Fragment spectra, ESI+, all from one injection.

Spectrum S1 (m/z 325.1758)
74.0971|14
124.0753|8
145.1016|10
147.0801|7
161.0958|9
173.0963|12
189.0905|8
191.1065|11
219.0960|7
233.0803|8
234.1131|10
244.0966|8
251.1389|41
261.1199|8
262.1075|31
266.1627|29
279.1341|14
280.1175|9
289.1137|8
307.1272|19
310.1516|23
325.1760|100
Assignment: Probably not a sample metabolite as such: calcium adduct ion, CaC10H29N4O5+. (p = 0.70). RT = 2.5 min

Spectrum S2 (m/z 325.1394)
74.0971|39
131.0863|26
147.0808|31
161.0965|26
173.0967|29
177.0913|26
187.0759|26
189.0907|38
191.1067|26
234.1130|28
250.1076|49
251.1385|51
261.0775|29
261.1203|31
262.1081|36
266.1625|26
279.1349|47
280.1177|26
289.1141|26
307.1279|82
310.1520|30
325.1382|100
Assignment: Neutral losses: CH3NO to 280.1177, CH2O2 to 279.1349, C2H5NO2 to 250.1076. Fragments with one fitting formula: 131.0863 C10H11+, 74.0971 C4H12N+. RT = 2.5 min

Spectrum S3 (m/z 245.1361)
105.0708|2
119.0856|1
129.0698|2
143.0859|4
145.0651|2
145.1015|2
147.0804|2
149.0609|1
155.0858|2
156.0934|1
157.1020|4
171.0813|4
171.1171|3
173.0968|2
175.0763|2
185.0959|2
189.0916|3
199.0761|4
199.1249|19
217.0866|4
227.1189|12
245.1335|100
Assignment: Fragments with one fitting formula: 171.1171 C13H15+, 157.1020 C12H13+, 155.0858 C12H11+, 145.1015 C11H13+, 143.0859 C11H11+, 119.0856 C9H11+. RT = 2.5 min

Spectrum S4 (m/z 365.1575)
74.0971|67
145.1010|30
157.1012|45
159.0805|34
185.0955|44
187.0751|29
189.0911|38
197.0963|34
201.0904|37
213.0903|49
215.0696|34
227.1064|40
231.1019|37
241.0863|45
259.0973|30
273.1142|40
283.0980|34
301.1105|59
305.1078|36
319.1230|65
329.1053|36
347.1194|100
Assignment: Neutral losses: C6H12O6 to 185.0955. Fragments with one fitting formula: 74.0971 C4H12N+. RT = 2.5 min

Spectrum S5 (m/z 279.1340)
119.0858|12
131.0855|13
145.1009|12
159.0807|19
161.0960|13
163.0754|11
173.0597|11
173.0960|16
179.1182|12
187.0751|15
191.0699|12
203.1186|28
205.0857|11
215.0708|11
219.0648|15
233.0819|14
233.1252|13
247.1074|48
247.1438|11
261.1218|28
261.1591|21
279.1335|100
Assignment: Ion formula probably C14H19N2O4+. (p = 0.79). RT = 2.5 min.
Annotated peaks: 279.1335 precursor | 233.0819 C13H13O4+ (CH6N2 lost) | 215.0708 C13H11O3+ (CH8N2O lost) | 205.0857 C12H13O3+ (C2H6N2O lost) | 203.1186 C12H15N2O+ (C2H4O3 lost) | 187.0751 C12H11O2+ (C2H8N2O2 lost) | 179.1182 C10H15N2O+ | 173.0960 C12H13O+ | 173.0597 C11H9O2+ | 163.0754 C10H11O2+ | 161.0960 C11H13O+ | 159.0807 C11H11O+ | 145.1009 C11H13+ | 131.0855 C10H11+ | 119.0858 C9H11+

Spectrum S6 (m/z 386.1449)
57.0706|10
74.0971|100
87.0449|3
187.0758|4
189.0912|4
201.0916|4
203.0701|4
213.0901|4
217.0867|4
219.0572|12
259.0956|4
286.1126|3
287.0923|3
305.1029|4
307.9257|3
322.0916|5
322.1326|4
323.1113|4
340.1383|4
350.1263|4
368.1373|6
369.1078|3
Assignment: Ion formula probably C17H24NO9+. This ion alone may not settle the call. (p = 0.72). RT = 2.5 min.
Annotated peaks: 201.0916 C13H13O2+ | 189.0912 C12H13O2+ | 74.0971 C4H12N+ | 57.0706 C4H9+

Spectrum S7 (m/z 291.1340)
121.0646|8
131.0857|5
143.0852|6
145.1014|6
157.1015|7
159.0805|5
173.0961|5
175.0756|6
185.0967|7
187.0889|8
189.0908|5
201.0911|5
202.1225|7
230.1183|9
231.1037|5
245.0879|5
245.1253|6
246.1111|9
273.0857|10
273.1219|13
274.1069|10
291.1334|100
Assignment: Ion formula C15H19N2O4+; adduct and structure open. (p = 0.98). RT = 2.5 min.
Annotated peaks: 291.1334 precursor | 230.1183 C14H16NO2+ (CH3NO2 lost) | 202.1225 C13H16NO+ (C2H3NO3 lost) | 201.0911 C13H13O2+ (C2H6N2O2 lost) | 189.0908 C12H13O2+ | 185.0967 C13H13O+ | 175.0756 C11H11O2+ | 173.0961 C12H13O+ | 159.0805 C11H11O+ | 157.1015 C12H13+ | 145.1014 C11H13+ | 143.0852 C11H11+ | 131.0857 C10H11+ | 121.0646 C8H9O+

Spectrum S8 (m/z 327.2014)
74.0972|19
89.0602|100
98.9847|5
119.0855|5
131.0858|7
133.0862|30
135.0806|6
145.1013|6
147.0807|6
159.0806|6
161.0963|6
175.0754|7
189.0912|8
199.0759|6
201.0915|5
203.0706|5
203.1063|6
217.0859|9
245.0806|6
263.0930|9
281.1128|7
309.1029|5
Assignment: [M+H]+ of C14H30O8; best candidate, uncertain: heptaethylene glycol, OCCOCCOCCOCCOCCOCCOCCO. Class: Organooxygen compounds. (p = 0.62). RT = 2.6 min.
Annotated peaks: 175.0754 C11H11O2+ | 161.0963 C11H13O+ | 159.0806 C11H11O+ | 147.0807 C10H11O+ | 145.1013 C11H13+ | 135.0806 C9H11O+ | 133.0862 C6H13O3+ | 131.0858 C10H11+ | 119.0855 C9H11+ | 89.0602 C4H9O2+
Ranked candidates for C14H30O8 [M+H]+: heptaethylene glycol, OCCOCCOCCOCCOCCOCCOCCO, p=0.62 | not listed, p=0.38

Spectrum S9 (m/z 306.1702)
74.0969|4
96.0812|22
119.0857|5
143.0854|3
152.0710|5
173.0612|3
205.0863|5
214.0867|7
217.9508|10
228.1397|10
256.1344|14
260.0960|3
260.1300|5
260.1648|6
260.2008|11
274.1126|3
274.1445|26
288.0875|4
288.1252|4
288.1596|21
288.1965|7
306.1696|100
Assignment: C17H24NO4+; most likely C17H23NO4 as [M+H]+. No structure assigned. (p = 0.84). RT = 2.6 min.
Annotated peaks: 306.1696 precursor | 288.1596 C17H22NO3+ (H2O lost) | 274.1445 C16H20NO3+ (CH4O lost) | 260.1648 C16H22NO2+ (CH2O2 lost) | 256.1344 C16H18NO2+ (CH6O2 lost) | 228.1397 C15H18NO+ (C2H6O3 lost) | 205.0863 C12H13O3+ | 173.0612 C11H9O2+ | 152.0710 C8H10NO2+ | 143.0854 C11H11+ | 119.0857 C9H11+ | 96.0812 C6H10N+ | 74.0969 C4H12N+

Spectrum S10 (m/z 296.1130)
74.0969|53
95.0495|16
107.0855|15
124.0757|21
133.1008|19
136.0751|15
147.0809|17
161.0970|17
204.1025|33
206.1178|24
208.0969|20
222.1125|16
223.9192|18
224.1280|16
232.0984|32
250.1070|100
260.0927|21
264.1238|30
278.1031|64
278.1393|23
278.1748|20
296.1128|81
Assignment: Ion formula C14H18NO6+; adduct and structure open. (p = 1.00). RT = 2.6 min.
Annotated peaks: 296.1128 precursor | 278.1031 C14H16NO5+ (H2O lost) | 260.0927 C14H14NO4+ (2 H2O lost) | 232.0984 C13H14NO3+ (CH2O2 + H2O lost) | 224.1280 C12H18NO3+ (C2O3 lost) | 222.1125 C12H16NO3+ (C2H2O3 lost) | 208.0969 C11H14NO3+ (C3H4O3 lost) | 206.1178 C12H16NO2+ (C2H2O4 lost) | 204.1025 C12H14NO2+ (C2H4O4 lost) | 161.0970 C11H13O+ | 147.0809 C10H11O+ | 133.1008 C10H13+ | 124.0757 C7H10NO+ | 107.0855 C8H11+ | 95.0495 C6H7O+ | 74.0969 C4H12N+

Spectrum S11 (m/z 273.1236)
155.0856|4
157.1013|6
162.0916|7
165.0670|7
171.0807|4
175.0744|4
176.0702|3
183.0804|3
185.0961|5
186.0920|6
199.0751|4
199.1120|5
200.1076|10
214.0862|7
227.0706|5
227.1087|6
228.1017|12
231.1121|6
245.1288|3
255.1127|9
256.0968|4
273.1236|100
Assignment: Ion formula probably C15H17N2O3+. (p = 0.86). RT = 2.6 min.
Annotated peaks: 273.1236 precursor | 256.0968 C15H14NO3+ (NH3 lost) | 255.1127 C15H15N2O2+ (H2O lost) | 245.1288 C14H17N2O2+ (CO lost) | 227.0706 C14H11O3+ (CH6N2 lost) | 214.0862 C13H12NO2+ (C2H5NO lost) | 200.1076 C13H14NO+ (C2H3NO2 lost) | 199.1120 C14H15O+ (CH2N2O2 lost) | 199.0751 C13H11O2+ (C2H6N2O lost) | 186.0920 C12H12NO+ (C3H5NO2 lost) | 185.0961 C13H13O+ (C2H4N2O2 lost) | 183.0804 C13H11O+ (C2H6N2O2 lost) | 176.0702 C10H10NO2+ (C5H7NO lost) | 171.0807 C12H11O+ | 165.0670 C8H9N2O2+ | 162.0916 C10H12NO+ | 157.1013 C12H13+ | 155.0856 C12H11+

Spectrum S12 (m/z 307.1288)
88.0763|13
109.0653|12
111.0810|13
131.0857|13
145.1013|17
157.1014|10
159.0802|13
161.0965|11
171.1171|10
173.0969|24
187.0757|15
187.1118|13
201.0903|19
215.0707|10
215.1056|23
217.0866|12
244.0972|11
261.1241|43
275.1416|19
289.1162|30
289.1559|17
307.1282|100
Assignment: Ion formula probably C15H19N2O5+. A better scan would help confirm this. (p = 0.81). RT = 2.6 min.
Annotated peaks: 307.1282 precursor | 261.1241 C14H17N2O3+ (CH2O2 lost) | 244.0972 C14H14NO3+ (CH5NO2 lost) | 217.0866 C13H13O3+ (C2H6N2O2 lost) | 215.0707 C13H11O3+ (C2H8N2O2 lost) | 187.1118 C13H15O+ | 187.0757 C12H11O2+ | 173.0969 C12H13O+ | 171.1171 C13H15+ | 161.0965 C11H13O+ | 159.0802 C11H11O+ | 157.1014 C12H13+ | 145.1013 C11H13+ | 131.0857 C10H11+ | 111.0810 C7H11O+ | 109.0653 C7H9O+ | 88.0763 C4H10NO+
Ranked candidates for C15H18N2O5 [M+H]+: COc1ccc(CCN2C(=O)NC(CCC(=O)O)C2=O)cc1, p=0.21 | not listed, p=0.79

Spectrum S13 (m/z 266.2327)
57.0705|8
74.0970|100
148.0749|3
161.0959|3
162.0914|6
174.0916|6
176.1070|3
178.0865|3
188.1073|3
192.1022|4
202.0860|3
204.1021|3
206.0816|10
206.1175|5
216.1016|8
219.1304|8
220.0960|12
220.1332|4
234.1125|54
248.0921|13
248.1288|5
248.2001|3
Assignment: Ion formula probably C13H32NO4+. This spectrum alone may not be enough to confirm it. (p = 0.64). RT = 2.6 min.
Annotated peaks: 57.0705 C4H9+

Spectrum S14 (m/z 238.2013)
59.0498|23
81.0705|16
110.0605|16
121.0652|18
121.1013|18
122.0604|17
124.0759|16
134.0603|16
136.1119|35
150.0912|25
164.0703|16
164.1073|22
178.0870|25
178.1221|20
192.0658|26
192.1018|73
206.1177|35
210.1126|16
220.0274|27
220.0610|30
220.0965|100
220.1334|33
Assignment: No confident match or formula. RT = 2.6 min

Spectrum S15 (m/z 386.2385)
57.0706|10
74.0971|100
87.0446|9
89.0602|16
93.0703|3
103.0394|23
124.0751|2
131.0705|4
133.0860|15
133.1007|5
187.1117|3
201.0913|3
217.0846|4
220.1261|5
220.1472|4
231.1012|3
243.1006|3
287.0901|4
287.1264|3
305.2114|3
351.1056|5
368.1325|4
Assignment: Ion formula probably C16H36NO9+. (p = 0.84). RT = 2.6 min.
Annotated peaks: 133.1007 C10H13+ | 133.0860 C6H13O3+ | 131.0705 C6H11O3+ | 103.0394 C4H7O3+ | 89.0602 C4H9O2+ | 87.0446 C4H7O2+ | 57.0706 C4H9+

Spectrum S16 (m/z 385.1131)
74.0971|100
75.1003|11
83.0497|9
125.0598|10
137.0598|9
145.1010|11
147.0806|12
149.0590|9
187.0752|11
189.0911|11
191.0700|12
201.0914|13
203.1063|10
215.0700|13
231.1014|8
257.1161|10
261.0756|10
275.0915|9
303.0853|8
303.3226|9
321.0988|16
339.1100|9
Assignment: Ion formula probably C17H21O10+. A better scan would help confirm this. RT = 2.7 min

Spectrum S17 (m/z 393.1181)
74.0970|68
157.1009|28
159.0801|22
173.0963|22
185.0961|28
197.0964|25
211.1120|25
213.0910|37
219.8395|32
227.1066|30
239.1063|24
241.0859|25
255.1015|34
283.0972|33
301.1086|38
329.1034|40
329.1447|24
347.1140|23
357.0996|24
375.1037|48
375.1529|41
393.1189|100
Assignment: C19H21O9+; most likely C19H20O9 as [M+H]+. No structure assigned. (p = 0.78). RT = 2.7 min.
Annotated peaks: 393.1189 precursor | 347.1140 C18H19O7+ (CH2O2 lost) | 329.1034 C18H17O6+ (CH2O2 + H2O lost) | 301.1086 C17H17O5+ (C2H4O4 lost) | 283.0972 C17H15O4+ | 255.1015 C16H15O3+ | 241.0859 C15H13O3+ | 227.1066 C15H15O2+ | 213.0910 C14H13O2+ | 211.1120 C15H15O+ | 197.0964 C14H13O+ | 185.0961 C13H13O+ | 173.0963 C12H13O+ | 159.0801 C11H11O+ | 157.1009 C12H13+

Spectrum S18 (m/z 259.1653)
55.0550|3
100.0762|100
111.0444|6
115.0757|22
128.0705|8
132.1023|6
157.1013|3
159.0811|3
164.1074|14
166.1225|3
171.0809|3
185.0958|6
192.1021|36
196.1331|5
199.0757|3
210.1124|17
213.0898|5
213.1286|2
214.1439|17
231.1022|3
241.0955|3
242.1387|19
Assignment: C12H23N2O4+; most likely C12H22N2O4 as [M+H]+. No structure assigned. (p = 0.79). RT = 2.7 min.
Annotated peaks: 242.1387 C12H20NO4+ (NH3 lost) | 214.1439 C11H20NO3+ (CH3NO lost) | 210.1124 C11H16NO3+ (CH7NO lost) | 196.1331 C11H18NO2+ (CH5NO2 lost) | 192.1021 C11H14NO2+ (CH9NO2 lost) | 164.1074 C10H14NO+ (C2H9NO3 lost) | 132.1023 C6H14NO2+ | 128.0705 C6H10NO2+ | 115.0757 C6H11O2+ | 111.0444 C6H7O2+ | 100.0762 C5H10NO+

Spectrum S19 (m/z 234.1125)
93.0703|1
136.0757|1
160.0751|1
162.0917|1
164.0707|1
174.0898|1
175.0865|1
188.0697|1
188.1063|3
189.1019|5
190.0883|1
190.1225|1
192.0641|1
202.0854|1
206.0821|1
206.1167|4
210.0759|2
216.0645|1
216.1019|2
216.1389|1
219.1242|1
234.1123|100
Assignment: Ion formula C13H16NO3+; adduct and structure open. A better scan would help confirm this. RT = 2.7 min

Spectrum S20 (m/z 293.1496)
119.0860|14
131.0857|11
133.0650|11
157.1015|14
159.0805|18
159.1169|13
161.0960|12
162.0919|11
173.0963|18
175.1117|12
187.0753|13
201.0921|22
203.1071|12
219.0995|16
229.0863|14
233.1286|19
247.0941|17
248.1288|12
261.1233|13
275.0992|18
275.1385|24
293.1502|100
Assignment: C15H21N2O4+; most likely C15H20N2O4 as [M+H]+. No structure assigned. (p = 0.79). RT = 2.7 min.
Annotated peaks: 293.1502 precursor | 261.1233 C14H17N2O3+ (CH4O lost) | 248.1288 C14H18NO3+ (CH3NO lost) | 233.1286 C13H17N2O2+ (C2H4O2 lost) | 229.0863 C14H13O3+ (CH8N2O lost) | 203.1071 C13H15O2+ (C2H6N2O2 lost) | 201.0921 C13H13O2+ (C2H8N2O2 lost) | 187.0753 C12H11O2+ | 175.1117 C12H15O+ | 173.0963 C12H13O+ | 162.0919 C10H12NO+ | 161.0960 C11H13O+ | 159.1169 C12H15+ | 159.0805 C11H11O+ | 157.1015 C12H13+ | 133.0650 C9H9O+ | 131.0857 C10H11+ | 119.0860 C9H11+
Ranked candidates for C15H20N2O4 [M+H]+: Epiderstatin, CC1CC(C)C(O)=NC1=CC(=O)CC1CC(=O)N=C(O)C1, p=0.42 | Bripiodionen, CC(C)C1OC(=C2C(=O)C(CC(N)=O)N=C2O)C=CC1C, p=0.07 | not listed, p=0.51

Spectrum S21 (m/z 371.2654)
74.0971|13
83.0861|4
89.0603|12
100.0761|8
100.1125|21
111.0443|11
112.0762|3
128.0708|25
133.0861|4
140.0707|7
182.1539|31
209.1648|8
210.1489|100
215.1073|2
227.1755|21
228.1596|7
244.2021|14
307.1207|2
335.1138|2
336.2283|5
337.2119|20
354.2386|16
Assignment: [M+H]+ of C18H34N4O4, probably N'-[6-[(6-amino-6-oxohexanoyl)amino]hexyl]hexanediamide, NC(=O)CCCCC(=O)NCCCCCCNC(=O)CCCCC(N)=O. (p = 0.75). RT = 2.7 min.
Annotated peaks: 336.2283 C18H30N3O3+ (H2O + NH3 lost) | 244.2021 C12H26N3O2+ (*NCCCCCCNC(=O)CCCCC(N)=O) | 228.1596 C12H22NO3+ | 227.1755 C12H23N2O2+ (*CCCCCCNC(=O)CCCCC(N)=O) | 210.1489 C12H20NO2+ | 209.1648 C12H21N2O+ | 182.1539 C11H20NO+ | 140.0707 C7H10NO2+ | 128.0708 C6H10NO2+ (*C(=O)CCCCC(N)=O) | 111.0443 C6H7O2+ | 100.1125 C6H14N+ | 100.0761 C5H10NO+ (*CCCCC(N)=O) | 74.0971 C4H12N+
Ranked candidates for C18H34N4O4 [M+H]+: N'-[6-[(6-amino-6-oxohexanoyl)amino]hexyl]hexanediamide, NC(=O)CCCCC(=O)NCCCCCCNC(=O)CCCCC(N)=O, p=0.75 | not listed, p=0.25

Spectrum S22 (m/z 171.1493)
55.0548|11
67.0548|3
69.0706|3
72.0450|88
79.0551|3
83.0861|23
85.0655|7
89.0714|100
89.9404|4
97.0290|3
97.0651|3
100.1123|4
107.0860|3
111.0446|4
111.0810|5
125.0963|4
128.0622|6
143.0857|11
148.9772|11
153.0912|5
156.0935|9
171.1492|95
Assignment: C9H19N2O+; most likely C9H18N2O as [M+H]+. No structure assigned. (p = 0.88). RT = 2.8 min.
Annotated peaks: 171.1492 precursor | 111.0810 C7H11O+ (C2H8N2 lost) | 100.1123 C6H14N+ (C3H5NO lost) | 89.0714 C3H9N2O+ (C6H10 lost) | 85.0655 C5H9O+ (C4H10N2 lost) | 83.0861 C6H11+ (C3H8N2O lost) | 72.0450 C3H6NO+ (C6H13N lost) | 55.0548 C4H7+
Ranked candidates for C9H18N2O [M+H]+: 3-Cyclohexyl-1,1-dimethylurea, CN(C)C(=O)NC1CCCCC1, p=0.24 | not listed, p=0.76

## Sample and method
Source given for the study: environmental samples
Mass spectrometer: Q Exactive HF
Study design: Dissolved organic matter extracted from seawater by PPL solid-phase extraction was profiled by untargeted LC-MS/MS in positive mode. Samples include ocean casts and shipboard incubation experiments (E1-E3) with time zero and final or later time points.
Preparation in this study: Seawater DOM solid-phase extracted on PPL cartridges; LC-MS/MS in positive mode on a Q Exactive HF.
Run details: method: LC-MS/MS positive mode, Q Exactive HF; setting: ocean cast 12; extract: PPL solid-phase extraction; material: seawater dissolved organic matter
Study: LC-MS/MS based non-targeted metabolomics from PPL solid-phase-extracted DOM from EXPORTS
Tags: DOM, LC-MS/MS
